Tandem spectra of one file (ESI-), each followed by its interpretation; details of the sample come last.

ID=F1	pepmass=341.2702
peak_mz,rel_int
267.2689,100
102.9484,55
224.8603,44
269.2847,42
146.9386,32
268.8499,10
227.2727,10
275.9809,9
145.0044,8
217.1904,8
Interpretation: Tentative composition C20H37O4-. Confidence 0.74.
Peak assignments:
m/z 267.2689 C18H35O- (loss of C2H2O3)
m/z 269.2847 C18H37O- (loss of C2O3)

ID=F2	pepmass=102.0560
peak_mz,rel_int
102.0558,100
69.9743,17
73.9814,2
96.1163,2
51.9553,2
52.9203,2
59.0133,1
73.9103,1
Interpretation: Likely formula C4H9NO2 ([M-H]-, ion C4H8NO2-).

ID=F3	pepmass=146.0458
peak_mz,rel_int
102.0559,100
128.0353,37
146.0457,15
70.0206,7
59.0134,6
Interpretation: [M-H]- of C5H9NO4, probably glutamic acid, NC(CCC(=O)O)C(=O)O. Confidence 0.87.
Chance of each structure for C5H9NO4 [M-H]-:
glutamic acid, NC(CCC(=O)O)C(=O)O: 87%
none of these: 13%
Peak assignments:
m/z 59.0134 C2H3O2- acetate or sugar cross-ring ion
m/z 102.0559 C4H8NO2- (loss of CO2)
m/z 128.0353 C5H6NO3- (loss of H2O)
m/z 146.0457 C5H8NO4- precursor

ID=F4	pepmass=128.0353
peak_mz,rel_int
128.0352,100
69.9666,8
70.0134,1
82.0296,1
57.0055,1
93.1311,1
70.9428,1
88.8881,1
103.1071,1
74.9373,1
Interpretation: The ion is C5H6NO3-.

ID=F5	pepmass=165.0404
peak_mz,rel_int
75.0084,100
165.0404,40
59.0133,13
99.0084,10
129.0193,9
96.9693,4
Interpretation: [M-H]- of C5H10O6, probably Xylonic acid, O=C(O)C(O)C(O)C(O)CO. Confidence 0.76.
Chance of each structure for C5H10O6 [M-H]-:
Xylonic acid, O=C(O)C(O)C(O)C(O)CO: 76%
none of these: 24%
Peak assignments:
m/z 59.0133 C2H3O2- acetate or sugar cross-ring ion
m/z 75.0084 C2H3O3- (loss of C3H6O3)
m/z 99.0084 C4H3O3- (loss of CH6O3)
m/z 129.0193 C5H5O4- (loss of 2 H2O)
m/z 165.0404 C5H9O6- precursor

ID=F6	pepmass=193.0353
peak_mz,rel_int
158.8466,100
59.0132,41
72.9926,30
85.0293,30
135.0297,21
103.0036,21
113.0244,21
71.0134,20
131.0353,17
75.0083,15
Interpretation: Likely formula C6H10O7 ([M-H]-, ion C6H9O7-). Confidence 0.80.
Chance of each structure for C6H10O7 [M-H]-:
Glucuronic acid, O=C(O)C1OC(O)C(O)C(O)C1O: 10%
2,3,4,5-tetrahydroxy-6-oxohexanoic acid, O=CC(O)C(O)C(O)C(O)C(=O)O: 5%
5-Keto-D-gluconate, O=C(O)C(O)C(O)C(O)C(=O)CO: 3%
8-(hydroxymethyl)-1,2,7-trioxaspiro[2.5]octane-4,5,6-triol, OCC1OC(O)C(O)C(O)C12OO2: 3%
none of these: 79%
Peak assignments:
m/z 59.0132 C2H3O2-
m/z 71.0134 C3H3O2-
m/z 72.9926 C2HO3-
m/z 75.0083 C2H3O3-
m/z 85.0293 C4H5O2-
m/z 103.0036 C3H3O4- (loss of C3H6O3)
m/z 113.0244 C5H5O3- (loss of CH4O4)
m/z 131.0353 C5H7O4- (loss of CH2O3)
m/z 135.0297 C4H7O5- (loss of C2H2O2)

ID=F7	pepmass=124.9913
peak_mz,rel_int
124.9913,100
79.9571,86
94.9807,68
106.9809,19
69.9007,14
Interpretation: [M-H]- of C2H6O4S, probably Isethionic acid, O=S(=O)(O)CCO. Confidence 0.87.
Chance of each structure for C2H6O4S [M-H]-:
Isethionic acid, O=S(=O)(O)CCO: 87%
none of these: 13%
Peak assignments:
m/z 94.9807 CH3O3S- (loss of CH2O)
m/z 106.9809 C2H3O3S- (loss of H2O)
m/z 124.9913 C2H5O4S- precursor

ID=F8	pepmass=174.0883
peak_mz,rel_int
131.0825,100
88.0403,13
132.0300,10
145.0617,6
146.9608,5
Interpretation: Tentatively Citrulline, NC(=O)NCCCC(N)C(=O)O (C6H13N3O3, [M-H]-). Likely class: Carboxylic acids and derivatives. Confidence 0.53.
Chance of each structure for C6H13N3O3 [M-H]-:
Citrulline, NC(=O)NCCCC(N)C(=O)O: 53%
none of these: 47%
Peak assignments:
m/z 88.0403 C3H6NO2- (loss of C3H6N2O)
m/z 131.0825 C5H11N2O2- (loss of HNCO)
m/z 145.0617 C5H9N2O3- (loss of CH3N)
